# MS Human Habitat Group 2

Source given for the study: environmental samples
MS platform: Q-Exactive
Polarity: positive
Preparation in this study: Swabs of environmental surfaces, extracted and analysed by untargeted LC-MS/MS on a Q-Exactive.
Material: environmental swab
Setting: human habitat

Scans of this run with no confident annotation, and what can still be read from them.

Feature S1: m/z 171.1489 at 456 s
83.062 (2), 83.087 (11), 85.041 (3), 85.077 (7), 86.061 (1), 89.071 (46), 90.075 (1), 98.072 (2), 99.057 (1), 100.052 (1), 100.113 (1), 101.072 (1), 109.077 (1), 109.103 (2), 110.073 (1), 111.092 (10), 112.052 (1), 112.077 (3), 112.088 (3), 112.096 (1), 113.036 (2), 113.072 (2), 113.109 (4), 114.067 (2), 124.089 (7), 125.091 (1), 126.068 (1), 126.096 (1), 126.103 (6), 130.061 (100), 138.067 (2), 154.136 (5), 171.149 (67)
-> Ion formula probably C9H19N2O+.

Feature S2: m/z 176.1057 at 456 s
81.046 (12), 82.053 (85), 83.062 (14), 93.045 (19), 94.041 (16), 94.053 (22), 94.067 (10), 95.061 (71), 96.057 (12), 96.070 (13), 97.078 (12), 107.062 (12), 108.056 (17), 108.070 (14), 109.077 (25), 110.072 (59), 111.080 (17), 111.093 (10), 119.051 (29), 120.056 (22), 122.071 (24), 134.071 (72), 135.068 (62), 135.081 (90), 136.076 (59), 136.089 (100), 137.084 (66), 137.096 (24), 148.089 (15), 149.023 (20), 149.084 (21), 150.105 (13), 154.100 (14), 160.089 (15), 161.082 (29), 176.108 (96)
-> Low-mass fragments fit 136.076 C8H10NO+, 135.081 C9H11O+, 134.071 C7H8N3+, 122.071 C6H8N3+, 120.056 C6H6N3+, 110.072 C5H8N3+, 109.077 C6H9N2+. Often a marker: 136.076 (tyrosine immonium), 110.072 (histidine immonium); isomers are possible.

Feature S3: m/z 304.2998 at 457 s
90.978 (3), 91.055 (34, C7H7+), 95.087 (3, C7H11+), 109.102 (3, C8H13+), 110.072 (2), 123.118 (2), 165.127 (2), 168.101 (2), 201.167 (10), 212.237 (22, C14H30N+), 213.242 (2), 231.177 (2), 271.209 (2), 287.207 (6), 287.242 (15), 304.300 (100, C21H38N+ (precursor))
-> [M]+ of C21H38N; probably Benzododecinium, CCCCCCCCCCCC[N+](C)(C)Cc1ccccc1 or a near isomer. This scan alone may not settle the call.
Chance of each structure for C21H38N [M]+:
  Benzododecinium, CCCCCCCCCCCC[N+](C)(C)Cc1ccccc1 0.90
  other 0.10

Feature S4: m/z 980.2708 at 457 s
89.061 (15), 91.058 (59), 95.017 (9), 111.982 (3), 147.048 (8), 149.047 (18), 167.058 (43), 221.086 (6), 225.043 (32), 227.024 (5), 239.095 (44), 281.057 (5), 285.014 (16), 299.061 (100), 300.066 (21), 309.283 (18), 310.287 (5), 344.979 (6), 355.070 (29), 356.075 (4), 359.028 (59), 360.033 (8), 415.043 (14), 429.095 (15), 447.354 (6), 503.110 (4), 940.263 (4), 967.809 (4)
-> Reads as siloxane background ion.

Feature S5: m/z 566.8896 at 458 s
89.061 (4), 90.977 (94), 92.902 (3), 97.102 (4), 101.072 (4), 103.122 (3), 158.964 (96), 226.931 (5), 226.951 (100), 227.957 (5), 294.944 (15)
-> Reads as inorganic or metal-containing ion.

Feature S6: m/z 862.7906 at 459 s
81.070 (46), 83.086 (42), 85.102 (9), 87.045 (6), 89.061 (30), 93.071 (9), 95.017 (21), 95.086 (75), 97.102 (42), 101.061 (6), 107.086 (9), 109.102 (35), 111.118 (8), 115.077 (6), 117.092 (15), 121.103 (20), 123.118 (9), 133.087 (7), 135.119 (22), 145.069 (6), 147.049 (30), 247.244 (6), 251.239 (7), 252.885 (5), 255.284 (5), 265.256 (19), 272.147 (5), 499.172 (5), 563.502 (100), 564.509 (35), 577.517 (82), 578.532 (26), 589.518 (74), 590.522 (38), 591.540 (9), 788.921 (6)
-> Low-mass fragments fit 109.102 C8H13+, 107.086 C8H11+, 97.102 C7H13+, 95.086 C7H11+, 85.102 C6H13+, 83.086 C6H11+, 81.070 C6H9+.

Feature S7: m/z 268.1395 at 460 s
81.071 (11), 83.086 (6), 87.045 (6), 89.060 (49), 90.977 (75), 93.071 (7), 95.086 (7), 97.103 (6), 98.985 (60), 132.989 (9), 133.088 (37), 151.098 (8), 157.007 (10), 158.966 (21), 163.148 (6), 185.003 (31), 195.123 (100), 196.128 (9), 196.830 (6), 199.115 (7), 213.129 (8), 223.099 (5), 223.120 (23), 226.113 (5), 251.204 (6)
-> Ion formula probably C10H22NO7+. This spectrum alone may not be enough to confirm it.

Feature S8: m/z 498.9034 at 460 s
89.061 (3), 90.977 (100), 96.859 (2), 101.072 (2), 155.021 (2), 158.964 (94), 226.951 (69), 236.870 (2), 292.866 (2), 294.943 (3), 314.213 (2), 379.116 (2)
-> Likely salt cluster ion: C7H3O10F6Na6+.

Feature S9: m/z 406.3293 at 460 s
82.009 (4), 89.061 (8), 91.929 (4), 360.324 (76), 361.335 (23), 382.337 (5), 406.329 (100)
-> Precursor loses CH2O2 to 360.324. Low-mass fragments fit 89.061 C4H9O2+.

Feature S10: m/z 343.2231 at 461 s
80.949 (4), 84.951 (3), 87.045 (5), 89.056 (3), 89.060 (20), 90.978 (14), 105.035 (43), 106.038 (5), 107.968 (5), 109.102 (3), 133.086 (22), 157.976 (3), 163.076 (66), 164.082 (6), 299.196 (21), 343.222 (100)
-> Low-mass fragments fit 133.086 C6H13O3+, 89.060 C4H9O2+. Often a marker: 133.086 (polyethylene glycol unit), 89.060 (polyethylene glycol unit); isomers are possible.

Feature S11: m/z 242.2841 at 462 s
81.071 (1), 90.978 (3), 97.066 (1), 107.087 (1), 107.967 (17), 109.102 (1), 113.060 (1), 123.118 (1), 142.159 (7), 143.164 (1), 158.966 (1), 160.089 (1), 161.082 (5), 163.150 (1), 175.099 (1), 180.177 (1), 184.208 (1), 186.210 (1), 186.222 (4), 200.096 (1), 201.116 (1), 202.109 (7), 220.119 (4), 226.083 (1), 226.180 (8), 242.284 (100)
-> The ion is C16H36N+.

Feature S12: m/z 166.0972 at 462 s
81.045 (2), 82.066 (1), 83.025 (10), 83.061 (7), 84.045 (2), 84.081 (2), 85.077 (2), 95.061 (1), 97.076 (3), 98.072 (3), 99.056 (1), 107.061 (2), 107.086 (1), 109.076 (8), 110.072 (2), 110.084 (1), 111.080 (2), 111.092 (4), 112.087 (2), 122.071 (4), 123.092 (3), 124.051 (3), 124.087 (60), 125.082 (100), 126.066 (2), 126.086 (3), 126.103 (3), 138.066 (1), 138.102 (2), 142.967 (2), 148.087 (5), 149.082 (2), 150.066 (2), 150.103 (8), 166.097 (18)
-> The ion is C8H12N3O+. This scan alone may not settle the call.

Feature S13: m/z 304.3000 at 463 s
81.071 (1), 87.045 (2), 90.978 (2), 91.055 (47, C7H7+), 92.059 (1), 105.071 (2), 119.087 (2), 136.112 (1), 181.901 (1), 184.873 (1), 201.167 (5), 208.086 (2), 211.822 (1), 212.237 (24, C14H30N+), 213.243 (3), 246.752 (1), 248.905 (1), 269.231 (3), 287.242 (5), 304.300 (100, C21H38N+ (precursor))
-> [M]+ of C21H38N; probably Benzododecinium, CCCCCCCCCCCC[N+](C)(C)Cc1ccccc1 or a near isomer. Likely class: Benzene and substituted derivatives. This scan alone may not settle the call.
Chance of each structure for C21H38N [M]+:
  Benzododecinium, CCCCCCCCCCCC[N+](C)(C)Cc1ccccc1 0.90
  other 0.10

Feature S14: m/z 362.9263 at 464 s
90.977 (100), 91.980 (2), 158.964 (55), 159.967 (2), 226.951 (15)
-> Likely salt cluster ion: C5H5O10Na6+.

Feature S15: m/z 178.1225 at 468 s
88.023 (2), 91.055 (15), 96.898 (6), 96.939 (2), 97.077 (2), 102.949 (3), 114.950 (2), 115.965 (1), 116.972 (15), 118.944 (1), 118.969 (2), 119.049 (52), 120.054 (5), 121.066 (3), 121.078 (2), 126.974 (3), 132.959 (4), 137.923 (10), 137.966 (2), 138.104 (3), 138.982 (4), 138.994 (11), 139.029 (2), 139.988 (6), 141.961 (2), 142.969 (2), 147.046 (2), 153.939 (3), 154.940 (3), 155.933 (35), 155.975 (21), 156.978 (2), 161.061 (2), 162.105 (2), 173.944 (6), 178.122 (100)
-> Ion formula probably C11H16NO+.
